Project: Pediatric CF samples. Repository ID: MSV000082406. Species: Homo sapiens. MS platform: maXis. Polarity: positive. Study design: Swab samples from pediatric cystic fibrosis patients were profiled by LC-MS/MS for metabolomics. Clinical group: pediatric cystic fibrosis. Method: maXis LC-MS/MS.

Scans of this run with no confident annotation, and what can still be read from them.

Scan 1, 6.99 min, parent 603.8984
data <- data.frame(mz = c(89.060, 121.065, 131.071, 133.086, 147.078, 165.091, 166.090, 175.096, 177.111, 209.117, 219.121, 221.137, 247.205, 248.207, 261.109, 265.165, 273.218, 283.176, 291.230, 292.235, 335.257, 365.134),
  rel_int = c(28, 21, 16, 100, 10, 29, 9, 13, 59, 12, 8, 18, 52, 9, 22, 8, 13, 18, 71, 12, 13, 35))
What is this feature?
Low-mass fragments fit 133.086 C6H13O3+, 121.065 C8H9O+, 89.060 C4H9O2+. Often a marker: 133.086 (polyethylene glycol unit), 89.060 (polyethylene glycol unit); isomers are possible.

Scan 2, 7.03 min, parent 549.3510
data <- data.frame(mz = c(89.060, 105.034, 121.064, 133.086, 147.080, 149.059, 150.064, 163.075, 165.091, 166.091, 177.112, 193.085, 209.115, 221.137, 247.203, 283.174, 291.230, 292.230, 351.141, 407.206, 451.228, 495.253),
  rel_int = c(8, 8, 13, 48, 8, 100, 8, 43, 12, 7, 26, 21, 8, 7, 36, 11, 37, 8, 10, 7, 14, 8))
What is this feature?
Low-mass fragments fit 165.091 C10H13O2+, 133.086 C6H13O3+, 89.060 C4H9O2+. Often a marker: 133.086 (polyethylene glycol unit); isomers are possible.

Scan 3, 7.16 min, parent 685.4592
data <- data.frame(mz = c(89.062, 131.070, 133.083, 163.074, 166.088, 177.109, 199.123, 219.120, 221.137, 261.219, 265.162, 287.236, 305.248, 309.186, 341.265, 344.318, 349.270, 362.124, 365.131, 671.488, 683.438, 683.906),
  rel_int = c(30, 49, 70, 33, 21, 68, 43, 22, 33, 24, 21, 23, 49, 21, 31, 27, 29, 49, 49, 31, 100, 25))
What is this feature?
Low-mass fragments fit 131.070 C6H11O3+.

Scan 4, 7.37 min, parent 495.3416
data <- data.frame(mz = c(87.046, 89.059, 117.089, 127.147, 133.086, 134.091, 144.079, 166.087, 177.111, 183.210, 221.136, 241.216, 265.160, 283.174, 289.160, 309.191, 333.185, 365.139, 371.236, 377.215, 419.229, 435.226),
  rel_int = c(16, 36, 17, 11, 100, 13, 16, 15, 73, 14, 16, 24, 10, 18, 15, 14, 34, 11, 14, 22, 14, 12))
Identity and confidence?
Low-mass fragments fit 133.086 C6H13O3+, 127.147 C9H19+, 89.059 C4H9O2+. Often a marker: 133.086 (polyethylene glycol unit), 89.059 (polyethylene glycol unit); isomers are possible.

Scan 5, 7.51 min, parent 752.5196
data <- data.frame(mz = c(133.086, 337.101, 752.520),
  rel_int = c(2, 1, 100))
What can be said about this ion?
Tentative composition C42H75NO8P+. This scan alone may not settle the call. Estimated probability 0.81.

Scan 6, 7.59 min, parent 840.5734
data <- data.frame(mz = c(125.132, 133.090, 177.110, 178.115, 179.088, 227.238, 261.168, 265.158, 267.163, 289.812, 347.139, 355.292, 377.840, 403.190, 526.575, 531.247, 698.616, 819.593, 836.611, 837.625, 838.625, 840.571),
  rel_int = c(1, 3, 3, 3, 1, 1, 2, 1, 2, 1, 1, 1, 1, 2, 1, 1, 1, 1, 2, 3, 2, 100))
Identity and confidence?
Tentative composition C46H83NO10P+. This scan alone may not settle the call.

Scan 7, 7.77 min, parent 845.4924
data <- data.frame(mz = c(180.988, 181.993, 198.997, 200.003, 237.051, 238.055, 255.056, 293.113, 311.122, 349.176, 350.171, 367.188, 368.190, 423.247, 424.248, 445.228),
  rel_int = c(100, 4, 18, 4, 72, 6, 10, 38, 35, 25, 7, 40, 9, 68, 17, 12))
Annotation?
Tentative composition C40H79O14P2+. Estimated probability 0.66.
Fragment ions: m/z 180.988 C4H6O6P+; m/z 237.051 C8H14O6P+; m/z 293.113 C12H22O6P+; m/z 349.176 C16H30O6P+; m/z 423.247 C20H40O7P+

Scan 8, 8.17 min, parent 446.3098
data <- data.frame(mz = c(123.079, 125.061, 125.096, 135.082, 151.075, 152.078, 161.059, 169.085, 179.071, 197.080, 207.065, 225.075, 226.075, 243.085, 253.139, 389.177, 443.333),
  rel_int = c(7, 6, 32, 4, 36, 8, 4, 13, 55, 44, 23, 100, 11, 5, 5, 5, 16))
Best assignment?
Likely formula C23H40O7 ([M+NH4]+, ion C23H44NO7+). Estimated probability 0.81.
Fragment ions: m/z 125.096 C8H13O+; m/z 151.075 C9H11O2+; m/z 161.059 C10H9O2+; m/z 169.085 C9H13O3+; m/z 179.071 C10H11O3+; m/z 197.080 C10H13O4+; m/z 207.065 C11H11O4+; m/z 225.075 C11H13O5+; m/z 243.085 C11H15O6+

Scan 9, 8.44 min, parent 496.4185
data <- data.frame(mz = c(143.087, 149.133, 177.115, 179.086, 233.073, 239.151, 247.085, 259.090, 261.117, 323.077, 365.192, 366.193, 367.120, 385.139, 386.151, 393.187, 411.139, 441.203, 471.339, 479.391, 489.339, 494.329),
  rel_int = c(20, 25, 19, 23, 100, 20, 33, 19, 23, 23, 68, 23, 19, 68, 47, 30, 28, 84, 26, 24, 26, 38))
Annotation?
Mass differences fit NH3 to 479.391. Low-mass fragments fit 149.133 C11H17+.

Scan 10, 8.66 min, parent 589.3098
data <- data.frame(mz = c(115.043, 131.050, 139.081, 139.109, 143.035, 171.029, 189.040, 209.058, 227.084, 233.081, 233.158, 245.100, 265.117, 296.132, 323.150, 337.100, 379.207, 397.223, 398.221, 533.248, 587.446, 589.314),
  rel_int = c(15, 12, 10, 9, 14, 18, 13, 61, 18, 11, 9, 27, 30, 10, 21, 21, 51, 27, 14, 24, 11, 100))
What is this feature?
Mass differences fit C4H8 to 533.248.

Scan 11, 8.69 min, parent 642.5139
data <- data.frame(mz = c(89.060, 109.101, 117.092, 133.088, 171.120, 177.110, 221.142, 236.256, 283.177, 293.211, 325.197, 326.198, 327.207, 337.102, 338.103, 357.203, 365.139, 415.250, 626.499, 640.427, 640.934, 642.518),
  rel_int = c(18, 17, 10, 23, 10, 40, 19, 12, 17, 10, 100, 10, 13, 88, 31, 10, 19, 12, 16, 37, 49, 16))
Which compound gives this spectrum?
The ion is C33H72NO10+. This scan alone may not settle the call.

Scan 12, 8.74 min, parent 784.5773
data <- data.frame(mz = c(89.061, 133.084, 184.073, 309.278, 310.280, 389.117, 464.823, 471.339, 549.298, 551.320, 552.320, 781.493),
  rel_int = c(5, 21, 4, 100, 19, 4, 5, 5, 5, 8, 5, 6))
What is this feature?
Likely formula C40H78O13 ([M+NH4]+, ion C40H82NO13+). This scan alone may not settle the call. Estimated probability 0.76.
Structure candidates for C40H78O13 [M+NH4]+, most likely first: CCCCCCCCC=CCCCCCCCC(=O)OCCOCCOCCOCCOCCOCCOCCOCCOCCOCCOCCO (in silico) 0.13; none of these 0.87
Fragment ions: m/z 309.278 C20H37O2+

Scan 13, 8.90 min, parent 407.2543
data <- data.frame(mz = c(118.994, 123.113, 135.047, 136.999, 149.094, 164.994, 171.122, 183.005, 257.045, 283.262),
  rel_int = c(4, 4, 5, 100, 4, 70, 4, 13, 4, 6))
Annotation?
Candidate ion formulas, none certain: C25H36NaO3+ 0.09.

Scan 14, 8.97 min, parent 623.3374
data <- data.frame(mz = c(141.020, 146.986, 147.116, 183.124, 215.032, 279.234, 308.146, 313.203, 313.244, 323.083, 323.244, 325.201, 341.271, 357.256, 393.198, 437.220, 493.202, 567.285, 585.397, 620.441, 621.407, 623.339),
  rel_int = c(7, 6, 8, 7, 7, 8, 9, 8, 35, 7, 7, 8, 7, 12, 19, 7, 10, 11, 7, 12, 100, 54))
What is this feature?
Low-mass fragments fit 147.116 C11H15+.

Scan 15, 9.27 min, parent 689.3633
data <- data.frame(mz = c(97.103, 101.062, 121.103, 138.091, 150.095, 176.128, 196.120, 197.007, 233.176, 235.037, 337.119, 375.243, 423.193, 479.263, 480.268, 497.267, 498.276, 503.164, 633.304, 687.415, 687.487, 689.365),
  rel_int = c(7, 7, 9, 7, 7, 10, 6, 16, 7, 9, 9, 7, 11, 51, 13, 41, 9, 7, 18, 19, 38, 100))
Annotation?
Low-mass fragments fit 138.091 C8H12NO+.

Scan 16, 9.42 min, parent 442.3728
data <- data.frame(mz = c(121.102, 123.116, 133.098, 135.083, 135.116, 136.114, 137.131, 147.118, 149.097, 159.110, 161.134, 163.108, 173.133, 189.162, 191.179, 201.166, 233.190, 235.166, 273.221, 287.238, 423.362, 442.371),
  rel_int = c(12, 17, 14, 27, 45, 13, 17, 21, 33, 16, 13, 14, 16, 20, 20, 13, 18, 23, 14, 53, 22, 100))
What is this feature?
Tentative composition C30H49O2+. The selected precursor is its M+1 isotope peak.

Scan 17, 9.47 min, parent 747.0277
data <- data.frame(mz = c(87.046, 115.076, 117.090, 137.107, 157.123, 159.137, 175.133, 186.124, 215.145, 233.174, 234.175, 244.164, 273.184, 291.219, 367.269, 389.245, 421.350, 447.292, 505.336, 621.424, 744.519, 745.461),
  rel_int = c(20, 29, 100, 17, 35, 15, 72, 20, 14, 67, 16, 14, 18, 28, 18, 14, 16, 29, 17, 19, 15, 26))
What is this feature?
Low-mass fragments fit 137.107 C8H13N2+.

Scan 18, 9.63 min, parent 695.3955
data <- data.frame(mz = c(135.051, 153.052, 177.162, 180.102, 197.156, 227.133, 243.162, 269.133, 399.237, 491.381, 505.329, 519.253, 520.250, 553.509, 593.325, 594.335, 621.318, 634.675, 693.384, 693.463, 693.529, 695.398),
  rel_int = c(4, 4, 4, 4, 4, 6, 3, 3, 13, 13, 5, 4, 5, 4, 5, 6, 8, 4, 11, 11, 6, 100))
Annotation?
No annotation.

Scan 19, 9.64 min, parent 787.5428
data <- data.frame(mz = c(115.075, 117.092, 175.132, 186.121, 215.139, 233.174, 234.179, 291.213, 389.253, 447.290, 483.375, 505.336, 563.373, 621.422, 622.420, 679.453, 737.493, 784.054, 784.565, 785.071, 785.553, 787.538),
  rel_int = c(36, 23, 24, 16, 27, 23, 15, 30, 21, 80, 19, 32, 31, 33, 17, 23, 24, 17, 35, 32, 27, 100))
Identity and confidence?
Not annotated.

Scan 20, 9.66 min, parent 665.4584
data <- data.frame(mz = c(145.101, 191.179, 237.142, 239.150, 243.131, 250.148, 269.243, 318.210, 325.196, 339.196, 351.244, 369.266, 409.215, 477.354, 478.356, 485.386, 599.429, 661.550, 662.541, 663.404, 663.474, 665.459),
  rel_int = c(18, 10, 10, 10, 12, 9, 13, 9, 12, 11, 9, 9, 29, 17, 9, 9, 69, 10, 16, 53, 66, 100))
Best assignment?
Low-mass fragments fit 145.101 C11H13+.

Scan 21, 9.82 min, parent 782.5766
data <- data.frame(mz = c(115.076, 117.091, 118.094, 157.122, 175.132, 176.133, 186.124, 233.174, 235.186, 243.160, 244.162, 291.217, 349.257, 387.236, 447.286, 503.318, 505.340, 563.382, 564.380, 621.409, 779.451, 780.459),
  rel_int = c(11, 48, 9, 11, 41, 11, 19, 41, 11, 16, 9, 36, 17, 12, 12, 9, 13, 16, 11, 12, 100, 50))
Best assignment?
Low-mass fragments fit 157.122 C9H17O2+, 117.091 C6H13O2+, 115.076 C6H11O2+.

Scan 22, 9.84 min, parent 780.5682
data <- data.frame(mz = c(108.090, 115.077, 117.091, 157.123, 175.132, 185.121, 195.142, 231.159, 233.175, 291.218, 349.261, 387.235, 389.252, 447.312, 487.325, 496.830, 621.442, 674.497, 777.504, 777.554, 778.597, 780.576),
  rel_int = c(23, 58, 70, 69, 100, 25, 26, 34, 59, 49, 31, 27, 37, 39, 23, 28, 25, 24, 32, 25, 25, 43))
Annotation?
Low-mass fragments fit 157.123 C9H17O2+, 117.091 C6H13O2+.
